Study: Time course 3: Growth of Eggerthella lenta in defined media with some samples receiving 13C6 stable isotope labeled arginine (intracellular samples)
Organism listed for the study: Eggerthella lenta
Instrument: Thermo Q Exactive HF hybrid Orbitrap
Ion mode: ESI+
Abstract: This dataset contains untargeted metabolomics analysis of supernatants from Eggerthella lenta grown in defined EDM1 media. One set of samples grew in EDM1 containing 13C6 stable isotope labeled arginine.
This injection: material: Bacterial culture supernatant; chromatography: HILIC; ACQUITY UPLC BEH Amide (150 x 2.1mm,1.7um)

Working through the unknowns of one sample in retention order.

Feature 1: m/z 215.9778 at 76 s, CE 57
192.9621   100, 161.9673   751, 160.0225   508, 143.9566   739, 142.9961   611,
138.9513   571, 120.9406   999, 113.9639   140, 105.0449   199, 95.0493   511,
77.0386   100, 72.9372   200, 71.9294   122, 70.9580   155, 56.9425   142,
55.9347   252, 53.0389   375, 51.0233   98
Reads as iron adduct ion (FeC6H10NO2S+). Estimated probability 0.93. The spectrum may be mixed.

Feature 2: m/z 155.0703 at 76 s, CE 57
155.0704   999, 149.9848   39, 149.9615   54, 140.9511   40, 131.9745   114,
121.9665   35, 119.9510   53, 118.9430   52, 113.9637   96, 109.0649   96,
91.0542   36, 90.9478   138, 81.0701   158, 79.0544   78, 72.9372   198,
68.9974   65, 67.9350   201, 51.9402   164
Best ion formula, uncertain: C8H11O3+. The call may need more than this one scan. The spectrum may be mixed.

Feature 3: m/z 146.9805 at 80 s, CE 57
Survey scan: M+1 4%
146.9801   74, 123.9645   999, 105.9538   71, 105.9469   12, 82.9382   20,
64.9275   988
Likely inorganic or metal-containing ion. Estimated probability 0.80.

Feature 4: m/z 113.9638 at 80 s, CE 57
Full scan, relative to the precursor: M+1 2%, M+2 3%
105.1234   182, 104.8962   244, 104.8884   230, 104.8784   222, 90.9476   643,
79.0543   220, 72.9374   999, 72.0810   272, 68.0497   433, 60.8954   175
Likely inorganic or metal-containing ion. Estimated probability 0.65.

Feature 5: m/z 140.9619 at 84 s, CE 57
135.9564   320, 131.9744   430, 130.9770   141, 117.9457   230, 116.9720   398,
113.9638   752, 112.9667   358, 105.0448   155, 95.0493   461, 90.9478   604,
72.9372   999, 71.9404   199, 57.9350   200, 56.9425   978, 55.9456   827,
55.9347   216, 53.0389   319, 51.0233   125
Likely inorganic or metal-containing ion. Estimated probability 0.80. The spectrum may be mixed.

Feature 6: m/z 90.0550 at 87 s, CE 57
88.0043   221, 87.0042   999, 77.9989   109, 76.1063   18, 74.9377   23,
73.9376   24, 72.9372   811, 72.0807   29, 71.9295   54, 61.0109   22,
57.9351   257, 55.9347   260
Ion formula C3H8NO2+; adduct and structure open. Much of the strong signal is not assigned to this ion. The spectrum may be mixed.

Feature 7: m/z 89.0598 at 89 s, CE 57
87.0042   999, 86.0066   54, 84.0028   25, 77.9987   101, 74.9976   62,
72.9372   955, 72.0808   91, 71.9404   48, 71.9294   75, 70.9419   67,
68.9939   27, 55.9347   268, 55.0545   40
C4H9O2+; most likely C4H8O2 as [M+H]+. No structure assigned. Much of the strong signal is not assigned to this ion. The spectrum may be mixed.

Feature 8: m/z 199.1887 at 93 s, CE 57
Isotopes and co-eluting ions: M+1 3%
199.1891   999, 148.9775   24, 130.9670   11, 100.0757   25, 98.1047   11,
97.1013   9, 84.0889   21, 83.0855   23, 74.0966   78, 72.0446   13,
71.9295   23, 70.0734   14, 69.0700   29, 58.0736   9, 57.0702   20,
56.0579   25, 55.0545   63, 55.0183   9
By mass alone: 74.0966 C4H12N+.

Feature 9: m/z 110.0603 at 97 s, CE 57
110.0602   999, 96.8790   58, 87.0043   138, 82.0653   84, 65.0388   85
C6H8NO+; most likely C6H7NO as [M+H]+. No structure assigned. The spectrum may be mixed.

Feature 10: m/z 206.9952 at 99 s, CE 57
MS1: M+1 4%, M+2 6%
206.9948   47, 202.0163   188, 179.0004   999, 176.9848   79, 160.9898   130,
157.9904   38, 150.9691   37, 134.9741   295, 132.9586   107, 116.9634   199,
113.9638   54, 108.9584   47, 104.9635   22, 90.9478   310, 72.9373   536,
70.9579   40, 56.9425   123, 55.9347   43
Likely inorganic or metal-containing ion. Estimated probability 0.80.

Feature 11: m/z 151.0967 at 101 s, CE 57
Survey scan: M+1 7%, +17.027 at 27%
151.0980   25 (C6H15O4+ (precursor)), 130.0863   33, 115.1064   17, 107.0705   49 (C4H11O3+ (loss of C2H4O)), 89.0598   999 (C4H9O2+ from *CCOCCO),
63.9610   18, 51.9039   14
Likely Triethylene glycol, OCCOCCOCCO (C6H14O4, [M+H]+). Likely class: Organooxygen compounds. Estimated probability 0.78.
Structure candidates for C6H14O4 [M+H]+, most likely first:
- 78% Triethylene glycol, OCCOCCOCCO
- 22% other

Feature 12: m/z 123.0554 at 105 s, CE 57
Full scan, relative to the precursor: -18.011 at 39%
123.0555   999 (C6H7N2O+ (precursor)), 96.0447   175 (C5H6NO+ (loss of HCN)), 90.9479   39, 83.0603   22, 80.0496   509 (C5H6N+ (loss of HNCO)),
72.9371   23, 55.9346   24, 53.9954   18, 53.0389   48 (C4H5+ (loss of C2H2N2O))
Likely Nicotinamide, NC(=O)c1cccnc1 (C6H6N2O, [M+H]+). Likely class: Pyridines and derivatives. Estimated probability 0.87.
Structure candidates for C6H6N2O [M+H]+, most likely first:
- 87% Nicotinamide, NC(=O)c1cccnc1
- 6% Isonicotinamide, NC(=O)c1ccncc1
- 7% other

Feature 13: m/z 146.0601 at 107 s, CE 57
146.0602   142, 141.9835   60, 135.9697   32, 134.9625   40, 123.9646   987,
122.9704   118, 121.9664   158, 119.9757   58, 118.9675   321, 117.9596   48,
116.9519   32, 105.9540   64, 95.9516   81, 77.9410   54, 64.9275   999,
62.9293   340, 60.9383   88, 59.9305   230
Likely inorganic or metal-containing ion. Estimated probability 0.80. The spectrum may be mixed.

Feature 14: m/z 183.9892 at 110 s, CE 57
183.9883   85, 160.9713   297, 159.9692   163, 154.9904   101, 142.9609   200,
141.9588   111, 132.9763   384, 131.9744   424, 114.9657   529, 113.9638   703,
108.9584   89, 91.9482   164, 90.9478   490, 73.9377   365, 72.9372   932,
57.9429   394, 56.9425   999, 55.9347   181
Likely inorganic or metal-containing ion. Estimated probability 0.80.

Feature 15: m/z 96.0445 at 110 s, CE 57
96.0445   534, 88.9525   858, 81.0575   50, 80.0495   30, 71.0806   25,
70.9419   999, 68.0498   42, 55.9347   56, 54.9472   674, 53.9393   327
Best ion formula, uncertain: C5H6NO+. May be an in-source fragment. Much of the strong signal is not assigned to this ion. The spectrum may be mixed.
